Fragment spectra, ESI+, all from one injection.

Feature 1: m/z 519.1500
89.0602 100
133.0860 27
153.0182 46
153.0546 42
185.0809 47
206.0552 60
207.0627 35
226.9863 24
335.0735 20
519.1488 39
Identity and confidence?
Fragments with one fitting formula: 153.0546 C8H9O3+, 133.0860 C6H13O3+, 89.0602 C4H9O2+. Commonly read as 133.0860 (polyethylene glycol unit), 89.0602 (polyethylene glycol unit), though other structures fit. Observed at 1.9 min.

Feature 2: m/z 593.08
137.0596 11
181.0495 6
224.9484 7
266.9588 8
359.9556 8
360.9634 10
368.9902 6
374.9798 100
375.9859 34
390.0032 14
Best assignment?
Reads as inorganic or metal-containing ion. Estimated probability 0.80. Observed at 1.9 min.

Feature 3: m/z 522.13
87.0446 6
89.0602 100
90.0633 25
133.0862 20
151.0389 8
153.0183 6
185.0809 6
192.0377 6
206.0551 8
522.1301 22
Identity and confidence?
Tentative composition C22H26NaO13+. The selected precursor is its M+1 isotope peak. Estimated probability 0.73. Observed at 1.9 min.

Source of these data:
Source: Euphorbiaceae
MS platform: Q-Exactive Plus
Preparation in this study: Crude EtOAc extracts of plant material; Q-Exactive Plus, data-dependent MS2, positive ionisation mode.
Method: Q-Exactive Plus, ddMS2, positive mode
Extract: ethyl acetate
Material: plant crude extract
Setting: New Caledonia
Dataset: New Caledonian Euphorbiaceae part1
Keywords: euphorbiaceae, new-caledonia
MassIVE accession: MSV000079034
